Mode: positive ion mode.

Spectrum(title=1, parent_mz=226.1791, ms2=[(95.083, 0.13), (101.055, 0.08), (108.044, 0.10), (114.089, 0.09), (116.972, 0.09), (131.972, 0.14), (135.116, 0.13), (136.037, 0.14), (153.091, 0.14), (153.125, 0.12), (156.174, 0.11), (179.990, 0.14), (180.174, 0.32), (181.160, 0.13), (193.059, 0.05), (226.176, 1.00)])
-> Neutral losses: CH2O2 to 180.174, C3H9NO2 to 135.116. Formula: undetermined. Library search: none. tR 3.0 min.

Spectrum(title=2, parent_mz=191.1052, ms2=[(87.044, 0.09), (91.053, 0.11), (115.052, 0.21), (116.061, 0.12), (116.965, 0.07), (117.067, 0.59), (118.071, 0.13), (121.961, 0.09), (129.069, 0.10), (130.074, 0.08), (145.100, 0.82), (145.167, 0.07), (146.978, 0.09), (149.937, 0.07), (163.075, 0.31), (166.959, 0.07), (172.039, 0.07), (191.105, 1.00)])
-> Ion formula C12H15O2+; adduct and structure open. A better scan would help confirm this. tR 2.8 min.
Fragment ions: 191.105: precursor; 163.075: C10H11O2+ (C2H4 lost); 145.100: C11H13+ (CH2O2 lost); 129.069: C10H9+ (C2H6O2 lost); 116.061: C9H8+•; 91.053: C7H7+; 87.044: C4H7O2+

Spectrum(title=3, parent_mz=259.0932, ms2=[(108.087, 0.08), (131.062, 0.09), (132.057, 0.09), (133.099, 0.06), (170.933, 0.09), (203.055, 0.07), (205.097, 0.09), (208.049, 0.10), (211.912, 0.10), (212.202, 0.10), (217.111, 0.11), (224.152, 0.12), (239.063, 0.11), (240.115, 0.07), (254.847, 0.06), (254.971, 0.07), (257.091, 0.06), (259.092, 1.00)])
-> Ion formula C13H16NaO4+; adduct and structure open. This ion alone may not settle the call. tR 2.8 min.

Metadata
Source: Homo sapiens
MS platform: maXis
Preparation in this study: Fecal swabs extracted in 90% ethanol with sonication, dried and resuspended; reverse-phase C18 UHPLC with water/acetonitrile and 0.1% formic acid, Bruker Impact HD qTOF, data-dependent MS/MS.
Extract: 90% ethanol
Material: feces (swab extract)
Data set: AMG 500 09202016
Keywords: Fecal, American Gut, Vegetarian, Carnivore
